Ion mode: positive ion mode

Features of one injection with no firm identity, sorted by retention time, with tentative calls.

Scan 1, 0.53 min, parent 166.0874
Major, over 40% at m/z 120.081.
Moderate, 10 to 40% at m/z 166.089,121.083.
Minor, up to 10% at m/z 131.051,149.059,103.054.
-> [M+H]+ of C9H11NO2, probably Phenylalanine, NC(Cc1ccccc1)C(=O)O. Class: Carboxylic acids and derivatives.
Structure candidates for C9H11NO2 [M+H]+, most likely first: 0.83 Phenylalanine, NC(Cc1ccccc1)C(=O)O | 0.17 other
Annotated peaks: m/z 120.081 C8H10N+ phenylalanine immonium

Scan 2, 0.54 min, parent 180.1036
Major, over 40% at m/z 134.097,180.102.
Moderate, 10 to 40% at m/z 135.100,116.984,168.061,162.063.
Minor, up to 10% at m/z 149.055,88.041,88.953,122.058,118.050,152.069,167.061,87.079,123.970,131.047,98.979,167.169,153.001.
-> Mass differences fit CH2O2 to 134.097. By mass alone: 134.097 C9H12N+. No confident formula. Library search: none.

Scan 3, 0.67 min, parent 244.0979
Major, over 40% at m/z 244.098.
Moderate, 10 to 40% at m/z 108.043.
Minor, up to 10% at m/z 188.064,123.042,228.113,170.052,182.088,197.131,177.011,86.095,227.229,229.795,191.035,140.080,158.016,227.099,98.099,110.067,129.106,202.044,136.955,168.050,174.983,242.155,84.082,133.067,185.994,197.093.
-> Ion formula probably C14H14NO3+. A better scan would help confirm this.

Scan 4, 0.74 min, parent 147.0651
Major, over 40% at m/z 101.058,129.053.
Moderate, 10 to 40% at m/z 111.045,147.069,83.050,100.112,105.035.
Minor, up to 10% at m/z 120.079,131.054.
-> Mass differences fit 2 H2O to 111.045, CH2O2 + H2O to 83.050. By mass alone: 83.050 C5H7O+. No confident formula. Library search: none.

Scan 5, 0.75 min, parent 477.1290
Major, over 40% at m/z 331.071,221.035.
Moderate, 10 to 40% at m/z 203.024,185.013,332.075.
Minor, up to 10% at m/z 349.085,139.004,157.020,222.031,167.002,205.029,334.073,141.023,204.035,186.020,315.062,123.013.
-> Likely metal adduct ion.

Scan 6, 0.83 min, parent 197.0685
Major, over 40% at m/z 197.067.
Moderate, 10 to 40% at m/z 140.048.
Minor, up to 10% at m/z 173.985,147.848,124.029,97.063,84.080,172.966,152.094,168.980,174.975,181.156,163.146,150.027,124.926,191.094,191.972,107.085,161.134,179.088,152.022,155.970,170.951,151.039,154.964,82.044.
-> Ion formula probably C7H9N4O3+. A better scan would help confirm this.

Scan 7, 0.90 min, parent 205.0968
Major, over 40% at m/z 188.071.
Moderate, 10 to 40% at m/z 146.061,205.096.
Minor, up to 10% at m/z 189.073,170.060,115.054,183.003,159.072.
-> [M+H]+ of C11H12N2O2; best candidate, uncertain: Tryptophan, NC(Cc1c[nH]c2ccccc12)C(=O)O. A better scan would help confirm this.
Structure candidates for C11H12N2O2 [M+H]+, most likely first: 0.70 Tryptophan, NC(Cc1c[nH]c2ccccc12)C(=O)O | 0.04 2-(1H-indol-3-ylmethylamino)acetic acid, O=C(O)CNCc1c[nH]c2ccccc12 | 0.26 other
Annotated peaks: m/z 205.096 precursor | m/z 188.071 C11H10NO2+ | m/z 146.061 C9H8NO+

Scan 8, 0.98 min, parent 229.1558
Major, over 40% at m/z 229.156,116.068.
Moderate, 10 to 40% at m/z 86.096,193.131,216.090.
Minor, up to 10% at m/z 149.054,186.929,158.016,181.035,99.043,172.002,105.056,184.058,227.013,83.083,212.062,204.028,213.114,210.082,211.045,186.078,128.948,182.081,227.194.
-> The ion is C11H21N2O3+. A better scan would help confirm this.

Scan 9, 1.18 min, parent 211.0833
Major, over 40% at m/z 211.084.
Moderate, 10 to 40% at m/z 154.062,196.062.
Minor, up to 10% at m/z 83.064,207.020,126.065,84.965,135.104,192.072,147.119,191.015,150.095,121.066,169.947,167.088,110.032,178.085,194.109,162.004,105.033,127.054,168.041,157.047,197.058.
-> The ion is C8H11N4O3+.

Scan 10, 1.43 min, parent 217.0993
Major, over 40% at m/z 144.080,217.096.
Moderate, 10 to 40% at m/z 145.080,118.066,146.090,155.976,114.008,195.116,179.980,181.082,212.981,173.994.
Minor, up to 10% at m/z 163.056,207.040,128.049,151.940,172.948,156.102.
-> By mass alone: 118.066 C8H8N+. No confident formula. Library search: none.

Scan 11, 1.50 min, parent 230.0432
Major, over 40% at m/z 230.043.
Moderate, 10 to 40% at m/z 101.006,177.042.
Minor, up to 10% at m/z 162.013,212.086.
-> Ion formula probably C10H9NNaO4+. Another ion of the same compound would help confirm this.

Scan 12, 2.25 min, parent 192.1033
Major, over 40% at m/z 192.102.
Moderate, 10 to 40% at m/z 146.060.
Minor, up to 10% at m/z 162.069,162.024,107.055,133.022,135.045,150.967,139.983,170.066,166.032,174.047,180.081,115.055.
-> Ion formula probably C11H14NO2+. A better scan would help confirm this.

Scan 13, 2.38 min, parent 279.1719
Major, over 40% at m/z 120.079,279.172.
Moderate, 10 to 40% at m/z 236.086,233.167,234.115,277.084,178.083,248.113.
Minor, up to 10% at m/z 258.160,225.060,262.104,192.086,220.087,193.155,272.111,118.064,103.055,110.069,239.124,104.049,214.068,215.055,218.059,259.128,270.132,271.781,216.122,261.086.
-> The ion is C15H23N2O3+. A better scan would help confirm this.

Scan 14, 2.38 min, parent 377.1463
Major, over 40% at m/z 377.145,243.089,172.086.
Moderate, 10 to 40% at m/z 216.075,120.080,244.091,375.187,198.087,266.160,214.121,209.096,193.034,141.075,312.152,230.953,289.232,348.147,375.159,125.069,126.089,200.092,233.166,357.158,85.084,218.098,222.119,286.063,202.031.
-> [M+H]+ of C17H20N4O6; best candidate, uncertain: Riboflavin, Cc1cc2nc3c(=O)[nH]c(=O)nc-3n(CC(O)C(O)C(O)CO)c2cc1C. Class: Pteridines and derivatives.
Structure candidates for C17H20N4O6 [M+H]+, most likely first: 0.56 Riboflavin, Cc1cc2nc3c(=O)[nH]c(=O)nc-3n(CC(O)C(O)C(O)CO)c2cc1C | 0.09 Cc1ccc2c(nc3c(=O)[nH]c(=O)nc-3n2CC(O)C(O)C(O)CO)c1C | 0.35 other
Annotated peaks: m/z 377.145 precursor | m/z 243.089 C14H13NO3+• | m/z 233.166 C14H21N2O+ | m/z 216.075 C8H12N2O5+• | m/z 209.096 C15H13O+ | m/z 200.092 C9H14NO4+ | m/z 198.087 C8H12N3O3+ | m/z 172.086 C10H10N3+ | m/z 120.080 C8H10N+

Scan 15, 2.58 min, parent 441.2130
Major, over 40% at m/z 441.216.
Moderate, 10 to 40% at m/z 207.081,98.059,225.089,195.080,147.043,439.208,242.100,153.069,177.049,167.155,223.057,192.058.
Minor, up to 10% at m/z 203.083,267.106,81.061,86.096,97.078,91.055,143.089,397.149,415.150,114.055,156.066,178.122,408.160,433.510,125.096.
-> By mass alone: 167.155 C10H19N2+, 156.066 C7H10NO3+, 114.055 C5H8NO2+, 91.055 C7H7+, 86.096 C5H12N+. No confident formula. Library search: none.

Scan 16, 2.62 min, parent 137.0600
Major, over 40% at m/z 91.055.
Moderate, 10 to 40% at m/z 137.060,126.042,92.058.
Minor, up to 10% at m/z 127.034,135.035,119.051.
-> Likely formula C8H8O2 ([M+H]+, ion C8H9O2+). A better scan would help confirm this.
Structure candidates for C8H8O2 [M+H]+, most likely first: 0.25 Phenylacetic acid, O=C(O)Cc1ccccc1 | 0.04 2-Hydroxyacetophenone, O=C(CO)c1ccccc1 | 0.71 other
Annotated peaks: m/z 137.060 precursor | m/z 91.055 C7H7+

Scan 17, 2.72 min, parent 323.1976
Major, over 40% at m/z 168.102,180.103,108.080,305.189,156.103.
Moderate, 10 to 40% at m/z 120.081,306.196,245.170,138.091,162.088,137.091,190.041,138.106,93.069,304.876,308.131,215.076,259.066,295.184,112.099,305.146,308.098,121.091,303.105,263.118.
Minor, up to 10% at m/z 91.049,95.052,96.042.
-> Ion formula probably C17H27N2O4+.
Annotated peaks: m/z 306.196 C17H26N2O3+• | m/z 168.102 C9H14NO2+ | m/z 156.103 C8H14NO2+ | m/z 138.091 C8H12NO+ | m/z 137.091 C4H13N2O3+ | m/z 120.081 C8H10N+ | m/z 108.080 C7H10N+ | m/z 93.069 C7H9+

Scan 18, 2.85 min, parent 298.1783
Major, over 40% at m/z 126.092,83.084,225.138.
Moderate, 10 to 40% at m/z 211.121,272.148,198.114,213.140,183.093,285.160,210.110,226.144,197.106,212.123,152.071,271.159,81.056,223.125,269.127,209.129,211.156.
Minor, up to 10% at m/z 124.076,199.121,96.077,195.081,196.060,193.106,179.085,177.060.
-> By mass alone: 152.071 C8H10NO2+, 126.092 C7H12NO+. No confident formula. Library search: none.

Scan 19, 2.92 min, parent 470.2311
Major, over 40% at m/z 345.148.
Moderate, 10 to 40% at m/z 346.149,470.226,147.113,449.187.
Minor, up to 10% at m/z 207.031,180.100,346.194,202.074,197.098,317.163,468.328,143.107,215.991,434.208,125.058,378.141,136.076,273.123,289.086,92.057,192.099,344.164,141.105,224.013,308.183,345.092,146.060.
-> By mass alone: 147.113 C6H15N2O2+, 143.107 C8H15O2+, 136.076 C8H10NO+. No confident formula. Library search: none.
